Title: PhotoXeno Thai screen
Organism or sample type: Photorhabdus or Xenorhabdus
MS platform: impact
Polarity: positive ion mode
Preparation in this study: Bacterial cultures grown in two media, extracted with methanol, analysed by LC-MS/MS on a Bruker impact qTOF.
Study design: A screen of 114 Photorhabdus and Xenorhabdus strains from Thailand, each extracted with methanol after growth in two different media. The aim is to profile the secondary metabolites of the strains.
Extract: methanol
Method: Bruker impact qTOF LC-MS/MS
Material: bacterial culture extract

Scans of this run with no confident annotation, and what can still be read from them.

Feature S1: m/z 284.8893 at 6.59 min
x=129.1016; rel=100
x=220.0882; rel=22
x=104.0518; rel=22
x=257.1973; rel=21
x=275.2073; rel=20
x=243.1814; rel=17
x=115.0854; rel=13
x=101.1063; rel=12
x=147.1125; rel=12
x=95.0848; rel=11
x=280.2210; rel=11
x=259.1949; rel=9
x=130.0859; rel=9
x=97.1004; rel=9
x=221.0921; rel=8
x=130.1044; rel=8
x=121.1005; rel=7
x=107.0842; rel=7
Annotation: No confident match or formula.

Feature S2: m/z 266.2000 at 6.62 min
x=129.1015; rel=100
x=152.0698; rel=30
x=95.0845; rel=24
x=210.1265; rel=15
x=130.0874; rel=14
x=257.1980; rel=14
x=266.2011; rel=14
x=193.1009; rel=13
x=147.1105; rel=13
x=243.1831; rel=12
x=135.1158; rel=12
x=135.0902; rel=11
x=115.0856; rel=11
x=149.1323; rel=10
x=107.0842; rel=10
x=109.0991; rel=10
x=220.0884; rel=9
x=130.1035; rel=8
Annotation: No confident match or formula.

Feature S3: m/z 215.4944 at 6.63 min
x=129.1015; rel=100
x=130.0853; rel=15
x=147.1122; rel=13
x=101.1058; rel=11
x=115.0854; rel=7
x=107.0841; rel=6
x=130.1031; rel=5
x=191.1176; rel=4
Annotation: Unassigned.

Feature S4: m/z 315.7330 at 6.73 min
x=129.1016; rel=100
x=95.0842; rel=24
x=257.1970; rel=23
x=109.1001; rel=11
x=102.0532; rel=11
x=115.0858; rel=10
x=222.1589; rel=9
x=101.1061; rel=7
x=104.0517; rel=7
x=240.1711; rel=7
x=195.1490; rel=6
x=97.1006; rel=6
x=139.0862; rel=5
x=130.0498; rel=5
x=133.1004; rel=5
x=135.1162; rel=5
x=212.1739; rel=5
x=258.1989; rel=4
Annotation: By mass alone: 115.0858 C5H11N2O+, 102.0532 C4H8NO2+, 101.1061 C5H13N2+, 97.1006 C7H13+.

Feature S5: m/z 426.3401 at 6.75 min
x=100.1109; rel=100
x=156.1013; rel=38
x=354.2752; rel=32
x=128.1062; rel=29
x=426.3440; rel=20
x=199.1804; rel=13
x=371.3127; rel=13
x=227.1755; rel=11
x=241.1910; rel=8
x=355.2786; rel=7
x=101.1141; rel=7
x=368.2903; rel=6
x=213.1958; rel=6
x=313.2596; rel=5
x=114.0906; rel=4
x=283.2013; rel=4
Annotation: By mass alone: 100.1109 C6H14N+.

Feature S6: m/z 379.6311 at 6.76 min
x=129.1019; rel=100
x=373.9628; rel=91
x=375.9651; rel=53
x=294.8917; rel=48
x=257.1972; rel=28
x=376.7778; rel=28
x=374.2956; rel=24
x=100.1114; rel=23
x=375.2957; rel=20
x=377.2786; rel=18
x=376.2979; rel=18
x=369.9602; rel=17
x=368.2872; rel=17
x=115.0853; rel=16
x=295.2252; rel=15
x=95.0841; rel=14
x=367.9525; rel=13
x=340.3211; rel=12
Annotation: By mass alone: 115.0853 C5H11N2O+, 100.1114 C6H14N+.

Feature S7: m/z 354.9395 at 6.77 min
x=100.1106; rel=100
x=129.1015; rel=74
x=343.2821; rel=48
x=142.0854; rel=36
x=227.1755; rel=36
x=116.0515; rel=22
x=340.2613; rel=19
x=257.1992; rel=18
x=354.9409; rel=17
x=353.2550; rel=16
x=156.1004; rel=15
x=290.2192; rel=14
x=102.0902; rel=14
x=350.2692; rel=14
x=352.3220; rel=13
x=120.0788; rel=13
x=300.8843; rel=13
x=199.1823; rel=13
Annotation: By mass alone: 100.1106 C6H14N+.

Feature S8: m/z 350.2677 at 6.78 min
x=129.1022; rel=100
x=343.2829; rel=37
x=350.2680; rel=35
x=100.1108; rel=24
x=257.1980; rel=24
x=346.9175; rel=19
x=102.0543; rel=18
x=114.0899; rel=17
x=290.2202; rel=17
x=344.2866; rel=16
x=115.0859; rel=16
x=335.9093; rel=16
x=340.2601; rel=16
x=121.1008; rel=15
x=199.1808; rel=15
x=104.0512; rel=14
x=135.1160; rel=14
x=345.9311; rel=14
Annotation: Best ion formula, uncertain: C21H36NO3+. A better scan would help confirm this. Some main peaks are unassigned, so the spectrum may be mixed.

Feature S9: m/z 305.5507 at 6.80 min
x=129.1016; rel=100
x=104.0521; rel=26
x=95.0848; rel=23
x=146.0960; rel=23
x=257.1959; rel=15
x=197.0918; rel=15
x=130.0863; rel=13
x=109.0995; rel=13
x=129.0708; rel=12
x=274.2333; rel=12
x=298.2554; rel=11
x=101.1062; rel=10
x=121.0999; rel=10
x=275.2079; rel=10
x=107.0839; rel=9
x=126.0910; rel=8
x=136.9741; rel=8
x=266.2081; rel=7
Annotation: By mass alone: 101.1062 C5H13N2+.

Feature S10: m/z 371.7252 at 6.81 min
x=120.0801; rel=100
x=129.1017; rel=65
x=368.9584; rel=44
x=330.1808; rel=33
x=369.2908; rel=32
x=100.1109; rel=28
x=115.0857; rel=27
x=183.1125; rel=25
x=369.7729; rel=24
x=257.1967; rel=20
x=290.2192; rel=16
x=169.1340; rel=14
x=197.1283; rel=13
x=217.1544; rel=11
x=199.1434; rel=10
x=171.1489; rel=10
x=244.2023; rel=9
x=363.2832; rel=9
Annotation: By mass alone: 115.0857 C5H11N2O+, 100.1109 C6H14N+.

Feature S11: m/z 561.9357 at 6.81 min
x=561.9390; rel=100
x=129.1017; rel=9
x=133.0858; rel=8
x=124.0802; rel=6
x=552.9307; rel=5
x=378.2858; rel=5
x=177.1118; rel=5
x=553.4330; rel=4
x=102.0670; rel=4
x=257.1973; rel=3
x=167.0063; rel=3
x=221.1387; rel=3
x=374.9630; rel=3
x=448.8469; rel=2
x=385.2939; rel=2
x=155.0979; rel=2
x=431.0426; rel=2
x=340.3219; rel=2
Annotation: Not annotated.

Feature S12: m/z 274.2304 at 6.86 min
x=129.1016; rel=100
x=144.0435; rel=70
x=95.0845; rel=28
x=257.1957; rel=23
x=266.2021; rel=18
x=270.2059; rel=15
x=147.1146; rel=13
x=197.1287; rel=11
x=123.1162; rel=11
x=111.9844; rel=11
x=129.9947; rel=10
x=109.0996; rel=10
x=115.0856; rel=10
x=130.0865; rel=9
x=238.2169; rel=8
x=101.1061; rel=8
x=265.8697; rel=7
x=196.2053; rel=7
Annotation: By mass alone: 101.1061 C5H13N2+.

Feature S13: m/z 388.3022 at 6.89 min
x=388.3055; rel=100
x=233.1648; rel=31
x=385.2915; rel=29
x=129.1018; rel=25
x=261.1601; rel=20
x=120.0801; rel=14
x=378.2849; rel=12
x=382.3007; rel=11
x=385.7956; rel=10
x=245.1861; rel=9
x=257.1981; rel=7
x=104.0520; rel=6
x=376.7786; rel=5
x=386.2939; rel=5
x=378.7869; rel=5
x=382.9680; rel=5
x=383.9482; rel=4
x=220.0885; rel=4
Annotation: No annotation.

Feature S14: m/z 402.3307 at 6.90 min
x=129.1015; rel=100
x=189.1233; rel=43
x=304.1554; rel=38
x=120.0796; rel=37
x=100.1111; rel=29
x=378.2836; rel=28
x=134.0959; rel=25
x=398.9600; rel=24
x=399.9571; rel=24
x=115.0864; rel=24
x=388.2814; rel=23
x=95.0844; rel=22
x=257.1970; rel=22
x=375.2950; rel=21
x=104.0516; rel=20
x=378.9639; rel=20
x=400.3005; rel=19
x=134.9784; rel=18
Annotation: By mass alone: 115.0864 C5H11N2O+, 100.1111 C6H14N+.

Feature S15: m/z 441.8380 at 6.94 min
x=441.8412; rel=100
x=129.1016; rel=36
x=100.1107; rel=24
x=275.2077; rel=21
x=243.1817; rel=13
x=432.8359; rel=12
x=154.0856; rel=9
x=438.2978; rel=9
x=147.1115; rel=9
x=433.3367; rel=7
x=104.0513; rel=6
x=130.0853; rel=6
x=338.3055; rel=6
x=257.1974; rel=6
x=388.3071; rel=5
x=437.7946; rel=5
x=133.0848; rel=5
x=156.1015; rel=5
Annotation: By mass alone: 100.1107 C6H14N+.
